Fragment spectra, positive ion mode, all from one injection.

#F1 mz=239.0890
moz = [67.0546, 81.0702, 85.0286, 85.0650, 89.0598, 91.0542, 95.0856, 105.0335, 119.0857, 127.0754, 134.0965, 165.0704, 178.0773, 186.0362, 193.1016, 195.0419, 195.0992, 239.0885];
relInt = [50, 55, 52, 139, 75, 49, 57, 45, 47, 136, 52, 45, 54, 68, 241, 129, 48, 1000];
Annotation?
Ion C10H16NaO5+, likely [M+Na]+ of C10H16O5; structure open. Another ion of the same compound would help confirm this. Estimated probability 0.87. It comes off at 2.4 min.
Fragment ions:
239.0885 = C10H16NaO5+ (precursor)
195.0992 = C9H16NaO3+ loss of CO2
127.0754 = C7H11O2+ loss of C3H5NaO3
119.0857 = C9H11+ loss of CH5NaO5
105.0335 = C7H5O+ loss of C3H11NaO4
95.0856 = C7H11+ loss of C3H5NaO5
91.0542 = C7H7+ loss of C3H9NaO5
89.0598 = C4H9O2+ loss of C6H7NaO3
85.0650 = C5H9O+ loss of C5H7NaO4
85.0286 = C4H5O2+ loss of C6H11NaO3
81.0702 = C6H9+ loss of C4H7NaO5
67.0546 = C5H7+ loss of C5H9NaO5

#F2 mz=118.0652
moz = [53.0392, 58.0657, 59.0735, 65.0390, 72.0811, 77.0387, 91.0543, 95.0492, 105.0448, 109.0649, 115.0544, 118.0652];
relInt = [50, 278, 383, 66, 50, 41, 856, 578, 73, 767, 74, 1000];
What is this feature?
The ion is C8H8N+. It comes off at 2.4 min.

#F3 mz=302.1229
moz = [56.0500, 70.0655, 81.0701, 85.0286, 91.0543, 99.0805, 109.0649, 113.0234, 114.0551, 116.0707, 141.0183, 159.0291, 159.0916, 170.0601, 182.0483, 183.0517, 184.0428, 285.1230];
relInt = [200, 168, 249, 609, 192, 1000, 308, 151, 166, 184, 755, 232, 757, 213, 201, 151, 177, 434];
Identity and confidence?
Ion formula probably C13H20NO7+. Estimated probability 0.80. It comes off at 2.2 min.
Fragment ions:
183.0517 = C8H9NO4+•
170.0601 = C11H8NO+ loss of C2H12O6
159.0291 = C6H7O5+ loss of C7H13NO2
141.0183 = C6H5O4+ loss of C7H15NO3
113.0234 = C5H5O3+ loss of C8H15NO4
109.0649 = C7H9O+ loss of C6H11NO6
99.0805 = C6H11O+
91.0543 = C7H7+
85.0286 = C4H5O2+
81.0701 = C6H9+

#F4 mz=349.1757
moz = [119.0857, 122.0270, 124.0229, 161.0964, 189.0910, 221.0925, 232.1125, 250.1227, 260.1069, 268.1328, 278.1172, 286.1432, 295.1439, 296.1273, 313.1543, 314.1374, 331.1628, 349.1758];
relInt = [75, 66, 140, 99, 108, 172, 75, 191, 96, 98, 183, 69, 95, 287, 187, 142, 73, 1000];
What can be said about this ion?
Ion C18H25N2O5+, likely [M+H]+ of C18H24N2O5; structure open. This scan alone may not settle the call. Estimated probability 0.73. It comes off at 2.3 min.
Fragment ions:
349.1758 = C18H25N2O5+ (precursor)
314.1374 = C18H20NO4+ loss of H2O + NH3
313.1543 = C18H21N2O3+ loss of 2 H2O
296.1273 = C18H18NO3+ loss of 2 H2O + NH3
295.1439 = C18H19N2O2+ loss of 3 H2O
286.1432 = C17H20NO3+ loss of CH5NO2
278.1172 = C18H16NO2+ loss of H9NO3
268.1328 = C17H18NO2+ loss of CH7NO3
260.1069 = C18H14NO+ loss of H11NO4
250.1227 = C17H16NO+ loss of CH9NO4
232.1125 = C17H14N+ loss of CH11NO5
221.0925 = C11H13N2O3+ loss of C7H12O2
189.0910 = C12H13O2+ loss of C6H12N2O3
161.0964 = C11H13O+ loss of C7H12N2O4
119.0857 = C9H11+

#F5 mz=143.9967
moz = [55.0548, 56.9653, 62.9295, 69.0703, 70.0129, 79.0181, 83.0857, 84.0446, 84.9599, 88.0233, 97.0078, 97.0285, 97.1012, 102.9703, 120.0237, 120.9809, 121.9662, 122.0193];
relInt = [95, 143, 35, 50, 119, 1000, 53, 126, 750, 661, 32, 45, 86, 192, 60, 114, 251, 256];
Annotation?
Likely inorganic or metal-containing ion. This scan alone may not settle the call. Estimated probability 0.78. It comes off at 2.2 min.

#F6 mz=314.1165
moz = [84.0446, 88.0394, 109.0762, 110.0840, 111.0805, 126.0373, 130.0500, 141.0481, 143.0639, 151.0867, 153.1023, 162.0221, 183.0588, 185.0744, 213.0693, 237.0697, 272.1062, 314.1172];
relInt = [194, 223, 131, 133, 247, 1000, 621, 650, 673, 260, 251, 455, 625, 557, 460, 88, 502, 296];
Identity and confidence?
Ion C13H20N3O4S+, likely [M+H]+ of C13H19N3O4S; structure open. Estimated probability 0.77. It comes off at 2.2 min.
Fragment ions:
314.1172 = C13H20N3O4S+ (precursor)
272.1062 = C11H18N3O3S+ loss of C2H2O
237.0697 = C11H13N2O2S+ loss of C2H7NO2
213.0693 = C9H13N2O2S+ loss of C4H7NO2
185.0744 = C8H13N2OS+ loss of C5H7NO3
183.0588 = C8H11N2OS+ loss of C5H9NO3
162.0221 = C5H8NO3S+ loss of C8H12N2O
153.1023 = C8H13N2O+ loss of C5H7NO3S
151.0867 = C8H11N2O+ loss of C5H9NO3S
143.0639 = C6H11N2S+ loss of C7H9NO4
141.0481 = C6H9N2S+ loss of C7H11NO4
130.0500 = C5H8NO3+ loss of C8H12N2OS
126.0373 = C6H8NS+ loss of C7H12N2O4
111.0805 = C7H11O+
109.0762 = C6H9N2+
88.0394 = C3H6NO2+
84.0446 = C4H6NO+

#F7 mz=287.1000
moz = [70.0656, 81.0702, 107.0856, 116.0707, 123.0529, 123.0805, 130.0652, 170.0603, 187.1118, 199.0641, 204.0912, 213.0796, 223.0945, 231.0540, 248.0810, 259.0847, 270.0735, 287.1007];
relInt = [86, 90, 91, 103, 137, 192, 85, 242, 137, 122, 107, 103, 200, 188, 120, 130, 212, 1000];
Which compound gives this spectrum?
Ion C13H16N2NaO4+, likely [M+Na]+ of C13H16N2O4; structure open. Estimated probability 0.86. It comes off at 2.2 min.
Fragment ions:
287.1007 = C13H16N2NaO4+ (precursor)
270.0735 = C13H13NNaO4+ loss of NH3
213.0796 = C13H11NO2+•
199.0641 = C12H9NO2+•
170.0603 = C11H8NO+ loss of C2H8NNaO3
130.0652 = C9H8N+ loss of C4H8NNaO4
123.0805 = C8H11O+ loss of C5H5N2NaO3
123.0529 = C4H8N2NaO+ loss of C9H8O3
116.0707 = C5H10NO2+ loss of C8H6NNaO2
107.0856 = C8H11+ loss of C5H5N2NaO4
81.0702 = C6H9+
70.0656 = C4H8N+
Candidates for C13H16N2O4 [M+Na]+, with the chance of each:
Phenylacetylglutamine, NC(=O)CCC(NC(=O)Cc1ccccc1)C(=O)O (0.35)
not listed (0.65)

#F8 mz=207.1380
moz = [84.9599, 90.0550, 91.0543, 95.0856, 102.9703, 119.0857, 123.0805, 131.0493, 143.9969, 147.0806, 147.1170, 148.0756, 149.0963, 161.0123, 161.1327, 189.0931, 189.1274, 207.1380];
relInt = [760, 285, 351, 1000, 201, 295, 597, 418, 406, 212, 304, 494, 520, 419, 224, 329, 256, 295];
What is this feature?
Precursor loses H2O to 189.1274, CH2O2 to 161.1327, C2H4O2 to 147.1170. Small ions: 161.1327 C12H17+, 147.1170 C11H15+, 119.0857 C9H11+, 95.0856 C7H11+, 91.0543 C7H7+. It comes off at 2.2 min.

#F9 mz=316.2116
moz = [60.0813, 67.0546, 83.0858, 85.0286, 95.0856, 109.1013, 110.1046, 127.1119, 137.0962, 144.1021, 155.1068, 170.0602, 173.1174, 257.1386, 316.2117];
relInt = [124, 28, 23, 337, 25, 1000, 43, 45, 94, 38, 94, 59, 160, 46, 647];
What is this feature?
Tentatively the lipid CAR 9:1;O (C16H29NO5, [M+H]+). Estimated probability 0.69. It comes off at 2.2 min.
Fragment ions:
316.2117 = C16H30NO5+ (precursor)
257.1386 = C13H21O5+ loss of C3H9N
173.1174 = C9H17O3+ loss of C7H13NO2
155.1068 = C9H15O2+ loss of C7H15NO3
137.0962 = C9H13O+ loss of C7H17NO4
127.1119 = C8H15O+ loss of C8H15NO4
109.1013 = C8H13+
85.0286 = C4H5O2+
60.0813 = C3H10N+

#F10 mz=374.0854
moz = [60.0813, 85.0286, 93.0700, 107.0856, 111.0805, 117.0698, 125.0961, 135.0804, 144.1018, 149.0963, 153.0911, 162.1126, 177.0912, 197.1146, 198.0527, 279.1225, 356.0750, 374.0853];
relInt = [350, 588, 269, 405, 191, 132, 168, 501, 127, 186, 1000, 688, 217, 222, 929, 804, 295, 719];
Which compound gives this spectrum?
Precursor loses H2O to 356.0750, C6H8O6 to 198.0527. Small ions: 117.0698 C9H9+, 107.0856 C8H11+, 93.0700 C7H9+, 85.0286 C4H5O2+, 60.0813 C3H10N+. It comes off at 2.2 min.

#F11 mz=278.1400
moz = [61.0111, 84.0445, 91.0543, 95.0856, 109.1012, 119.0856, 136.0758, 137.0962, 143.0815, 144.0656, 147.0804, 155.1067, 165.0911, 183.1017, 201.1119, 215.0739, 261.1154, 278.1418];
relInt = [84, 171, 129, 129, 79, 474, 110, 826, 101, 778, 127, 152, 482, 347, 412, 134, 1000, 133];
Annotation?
Ion formula probably C12H24NO4S+. Estimated probability 0.74. It comes off at 2.3 min.
Fragment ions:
278.1418 = C12H24NO4S+ (precursor)
261.1154 = C12H21O4S+ loss of NH3
215.0739 = C10H15O3S+ loss of C2H9NO
201.1119 = C10H17O4+ loss of C2H7NS
183.1017 = C10H15O3+ loss of C2H9NOS
165.0911 = C10H13O2+ loss of C2H11NO2S
155.1067 = C9H15O2+ loss of C3H9NO2S
147.0804 = C10H11O+ loss of C2H13NO3S
144.0656 = C6H10NO3+ loss of C6H14OS
137.0962 = C9H13O+ loss of C3H11NO3S
136.0758 = C8H10NO+ loss of C4H14O3S
119.0856 = C9H11+ loss of C3H13NO4S
109.1012 = C8H13+ loss of C4H11NO4S
95.0856 = C7H11+ loss of C5H13NO4S
91.0543 = C7H7+ loss of C5H17NO4S
84.0445 = C4H6NO+ loss of C8H18O3S
61.0111 = C2H5S+

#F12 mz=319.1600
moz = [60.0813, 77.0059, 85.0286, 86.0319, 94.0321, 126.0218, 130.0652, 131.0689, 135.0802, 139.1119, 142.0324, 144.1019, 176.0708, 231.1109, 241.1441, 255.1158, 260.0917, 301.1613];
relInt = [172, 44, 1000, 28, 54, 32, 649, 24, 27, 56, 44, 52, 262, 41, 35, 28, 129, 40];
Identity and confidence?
Small ions: 130.0652 C9H8N+, 85.0286 C4H5O2+, 60.0813 C3H10N+. It comes off at 2.3 min.

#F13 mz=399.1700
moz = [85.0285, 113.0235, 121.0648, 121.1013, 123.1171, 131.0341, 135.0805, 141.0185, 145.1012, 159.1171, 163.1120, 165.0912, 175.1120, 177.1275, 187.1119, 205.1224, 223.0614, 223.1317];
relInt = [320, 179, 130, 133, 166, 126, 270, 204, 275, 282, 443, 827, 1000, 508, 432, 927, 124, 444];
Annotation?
Candidate ion formulas, none certain: C17H27N4O5S+ 0.10. Small ions: 159.1171 C12H15+, 145.1012 C11H13+, 123.1171 C9H15+, 121.1013 C9H13+, 113.0235 C5H5O3+, 85.0285 C4H5O2+. It comes off at 2.2 min.

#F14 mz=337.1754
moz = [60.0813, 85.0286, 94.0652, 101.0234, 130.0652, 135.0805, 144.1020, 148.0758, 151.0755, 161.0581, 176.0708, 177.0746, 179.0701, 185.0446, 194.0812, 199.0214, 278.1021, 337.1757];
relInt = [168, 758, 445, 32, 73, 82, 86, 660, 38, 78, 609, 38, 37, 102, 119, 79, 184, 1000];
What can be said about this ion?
Ion C17H25N2O5+, likely [M+H]+ of C17H24N2O5; structure open. Estimated probability 0.89. It comes off at 2.3 min.
Fragment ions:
337.1757 = C17H25N2O5+ (precursor)
278.1021 = C14H16NO5+ loss of C3H9N
194.0812 = C10H12NO3+ loss of C7H13NO2
185.0446 = C8H9O5+ loss of C9H16N2
179.0701 = C10H11O3+ loss of C7H14N2O2
176.0708 = C10H10NO2+ loss of C7H15NO3
151.0755 = C9H11O2+ loss of C8H14N2O3
148.0758 = C9H10NO+ loss of C8H15NO4
144.1020 = C7H14NO2+ loss of C10H11NO3
135.0805 = C9H11O+
130.0652 = C9H8N+
101.0234 = C4H5O3+
94.0652 = C6H8N+
85.0286 = C4H5O2+
60.0813 = C3H10N+
Candidates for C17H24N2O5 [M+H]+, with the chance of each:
C[N+](C)(C)CC(CC(=O)[O-])OC(=O)CCC(=O)Nc1ccccc1 (in silico) (0.22)
not listed (0.78)

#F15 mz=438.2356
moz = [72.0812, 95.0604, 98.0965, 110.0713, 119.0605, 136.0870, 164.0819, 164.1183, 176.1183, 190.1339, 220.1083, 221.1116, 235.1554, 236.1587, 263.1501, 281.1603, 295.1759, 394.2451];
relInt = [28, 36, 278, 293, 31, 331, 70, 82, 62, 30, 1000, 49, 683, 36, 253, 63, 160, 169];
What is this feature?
Precursor loses CO2 to 394.2451, C8H13NO5 to 235.1554. Small ions: 98.0965 C6H12N+. It comes off at 2.2 min.

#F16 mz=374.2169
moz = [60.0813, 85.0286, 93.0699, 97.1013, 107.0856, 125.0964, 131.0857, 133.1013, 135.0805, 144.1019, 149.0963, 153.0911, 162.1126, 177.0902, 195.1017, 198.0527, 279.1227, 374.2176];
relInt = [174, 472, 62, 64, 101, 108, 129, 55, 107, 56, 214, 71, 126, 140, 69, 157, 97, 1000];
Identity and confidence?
Ion C18H32NO7+, likely [M+H]+ of C18H31NO7; structure open. Estimated probability 0.77. It comes off at 2.2 min.
Fragment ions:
374.2176 = C18H32NO7+ (precursor)
279.1227 = C15H19O5+ loss of C3H13NO2
198.0527 = C9H10O5+•
195.1017 = C11H15O3+ loss of C7H17NO4
177.0902 = C11H13O2+ loss of C7H19NO5
162.1126 = C7H16NO3+
153.0911 = C9H13O2+
149.0963 = C10H13O+
144.1019 = C7H14NO2+
135.0805 = C9H11O+
133.1013 = C10H13+
131.0857 = C10H11+
125.0964 = C8H13O+
107.0856 = C8H11+
97.1013 = C7H13+
93.0699 = C7H9+
85.0286 = C4H5O2+
60.0813 = C3H10N+

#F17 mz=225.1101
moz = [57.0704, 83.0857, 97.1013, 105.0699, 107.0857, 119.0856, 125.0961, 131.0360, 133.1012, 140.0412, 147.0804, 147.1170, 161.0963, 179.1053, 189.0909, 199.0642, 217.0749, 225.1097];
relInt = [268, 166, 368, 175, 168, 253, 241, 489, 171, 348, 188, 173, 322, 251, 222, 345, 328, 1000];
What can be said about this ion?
Ion formula probably C10H18NaO4+. This scan alone may not settle the call. Estimated probability 0.76. It comes off at 2.4 min.
Fragment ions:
225.1097 = C10H18NaO4+ (precursor)
179.1053 = C9H16NaO2+ loss of CH2O2
147.0804 = C10H11O+ loss of H7NaO3
133.1012 = C10H13+ loss of H5NaO4
125.0961 = C8H13O+ loss of C2H5NaO3
119.0856 = C9H11+ loss of CH7NaO4
107.0857 = C8H11+ loss of C2H7NaO4
105.0699 = C8H9+ loss of C2H9NaO4
97.1013 = C7H13+ loss of C3H5NaO4
83.0857 = C6H11+ loss of C4H7NaO4
57.0704 = C4H9+ loss of C6H9NaO4

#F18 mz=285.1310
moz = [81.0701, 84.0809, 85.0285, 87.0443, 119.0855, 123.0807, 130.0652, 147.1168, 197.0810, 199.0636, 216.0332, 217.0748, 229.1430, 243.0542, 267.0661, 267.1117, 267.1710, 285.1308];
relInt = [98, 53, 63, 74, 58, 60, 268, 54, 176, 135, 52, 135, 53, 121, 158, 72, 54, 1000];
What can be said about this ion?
Small ions: 147.1168 C11H15+, 130.0652 C9H8N+, 123.0807 C8H11O+, 119.0855 C9H11+, 87.0443 C4H7O2+, 85.0285 C4H5O2+, 84.0809 C5H10N+, 81.0701 C6H9+. It comes off at 2.4 min.

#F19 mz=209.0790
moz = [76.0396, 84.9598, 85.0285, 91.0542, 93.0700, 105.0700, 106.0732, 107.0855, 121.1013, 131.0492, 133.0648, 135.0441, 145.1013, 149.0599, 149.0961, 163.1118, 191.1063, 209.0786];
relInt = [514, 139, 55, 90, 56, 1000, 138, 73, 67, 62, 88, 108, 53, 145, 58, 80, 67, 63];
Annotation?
Ion C9H14NaO4+, likely [M+Na]+ of C9H14O4; structure open. Another ion of the same compound would help confirm this. Estimated probability 0.82. It comes off at 2.4 min.
Fragment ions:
209.0786 = C9H14NaO4+ (precursor)
149.0599 = C9H9O2+ loss of H5NaO2
135.0441 = C8H7O2+ loss of CH7NaO2
133.0648 = C9H9O+ loss of H5NaO3
131.0492 = C9H7O+ loss of H7NaO3
107.0855 = C8H11+ loss of CH3NaO4
105.0700 = C8H9+ loss of CH5NaO4
93.0700 = C7H9+ loss of C2H5NaO4
91.0542 = C7H7+ loss of C2H7NaO4
85.0285 = C4H5O2+ loss of C5H9NaO2

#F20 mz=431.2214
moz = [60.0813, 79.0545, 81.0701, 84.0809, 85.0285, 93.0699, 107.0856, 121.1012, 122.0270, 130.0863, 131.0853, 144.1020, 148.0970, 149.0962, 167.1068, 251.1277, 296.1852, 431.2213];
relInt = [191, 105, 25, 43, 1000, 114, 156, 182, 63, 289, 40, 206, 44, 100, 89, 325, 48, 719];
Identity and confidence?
Ion formula probably C20H35N2O6S+. Estimated probability 0.59. It comes off at 2.3 min.
Fragment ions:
431.2213 = C20H35N2O6S+ (precursor)
296.1852 = C16H26NO4+ loss of C4H9NO2S
251.1277 = C14H19O4+ loss of C6H16N2O2S
167.1068 = C10H15O2+
149.0962 = C10H13O+
148.0970 = C6H14NO3+
144.1020 = C7H14NO2+
130.0863 = C6H12NO2+
122.0270 = C3H8NO2S+
121.1012 = C9H13+
107.0856 = C8H11+
93.0699 = C7H9+
85.0285 = C4H5O2+
84.0809 = C5H10N+
79.0545 = C6H7+
60.0813 = C3H10N+

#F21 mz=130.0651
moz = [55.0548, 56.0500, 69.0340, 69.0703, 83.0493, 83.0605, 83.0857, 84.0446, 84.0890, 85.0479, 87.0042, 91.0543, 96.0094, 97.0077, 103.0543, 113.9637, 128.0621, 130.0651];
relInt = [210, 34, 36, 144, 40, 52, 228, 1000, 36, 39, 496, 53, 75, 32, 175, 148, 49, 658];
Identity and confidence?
The ion is C9H8N+. Another ion of the same compound would help confirm this. Much of the strong signal is not assigned to this ion. It comes off at 2.3 min.

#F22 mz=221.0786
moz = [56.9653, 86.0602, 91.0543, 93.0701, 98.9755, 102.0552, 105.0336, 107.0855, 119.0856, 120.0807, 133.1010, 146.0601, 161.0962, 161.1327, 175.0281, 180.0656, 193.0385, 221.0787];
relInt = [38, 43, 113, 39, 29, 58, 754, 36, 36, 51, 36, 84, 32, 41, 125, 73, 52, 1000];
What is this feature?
Ion C10H14NaO4+, likely [M+Na]+ of C10H14O4; structure open. Another ion of the same compound would help confirm this. Estimated probability 0.81. It comes off at 2.4 min.
Fragment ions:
221.0787 = C10H14NaO4+ (precursor)
119.0856 = C9H11+ loss of CH3NaO4
107.0855 = C8H11+ loss of C2H3NaO4
105.0336 = C7H5O+ loss of C3H9NaO3
93.0701 = C7H9+ loss of C3H5NaO4
91.0543 = C7H7+ loss of C3H7NaO4

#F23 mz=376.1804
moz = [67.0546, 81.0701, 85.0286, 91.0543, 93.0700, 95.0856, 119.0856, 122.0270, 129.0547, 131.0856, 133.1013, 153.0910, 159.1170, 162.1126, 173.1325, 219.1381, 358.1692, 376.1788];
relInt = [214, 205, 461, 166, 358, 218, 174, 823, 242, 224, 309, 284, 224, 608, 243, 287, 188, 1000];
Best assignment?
Ion formula probably C17H30NO6S+. This scan alone may not settle the call. Estimated probability 0.73. It comes off at 2.4 min.
Fragment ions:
376.1788 = C17H30NO6S+ (precursor)
358.1692 = C17H28NO5S+ loss of H2O
219.1381 = C14H19O2+ loss of C3H11NO4S
173.1325 = C13H17+
162.1126 = C7H16NO3+
159.1170 = C12H15+
153.0910 = C9H13O2+
133.1013 = C10H13+
131.0856 = C10H11+
129.0547 = C6H9O3+
122.0270 = C3H8NO2S+
119.0856 = C9H11+
95.0856 = C7H11+
93.0700 = C7H9+
91.0543 = C7H7+
85.0286 = C4H5O2+
81.0701 = C6H9+
67.0546 = C5H7+

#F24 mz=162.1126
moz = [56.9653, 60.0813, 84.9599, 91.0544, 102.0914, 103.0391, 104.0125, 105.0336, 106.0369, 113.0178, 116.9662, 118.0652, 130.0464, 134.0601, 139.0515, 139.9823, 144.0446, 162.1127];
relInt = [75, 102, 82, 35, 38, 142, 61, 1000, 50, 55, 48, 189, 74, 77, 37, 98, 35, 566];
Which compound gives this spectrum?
The ion is C7H16NO3+. Much of the strong signal is not assigned to this ion. It comes off at 2.3 min.

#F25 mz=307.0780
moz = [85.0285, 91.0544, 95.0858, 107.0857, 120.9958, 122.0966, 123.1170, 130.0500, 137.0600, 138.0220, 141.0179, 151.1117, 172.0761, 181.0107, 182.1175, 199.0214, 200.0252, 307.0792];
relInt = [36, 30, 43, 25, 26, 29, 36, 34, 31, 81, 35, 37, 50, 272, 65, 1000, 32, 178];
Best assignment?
Ion C13H16NaO7+, likely [M+Na]+ of C13H16O7; structure open. Another ion of the same compound would help confirm this. Estimated probability 0.73. It comes off at 2.2 min.
Fragment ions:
307.0792 = C13H16NaO7+ (precursor)
199.0214 = C6H8NaO6+ loss of C7H8O
181.0107 = C6H6NaO5+ loss of C7H10O2
95.0858 = C7H11+

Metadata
Source: Homo sapiens
Acquired on: Q Exactive
Preparation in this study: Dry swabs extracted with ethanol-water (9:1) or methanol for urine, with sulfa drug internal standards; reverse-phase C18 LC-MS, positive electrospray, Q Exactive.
Method: C18 positive ESI, Q Exactive
Material: urine
Extract: methanol
Clinical group: healthy
Title: Amerindians UrbanizationGradient
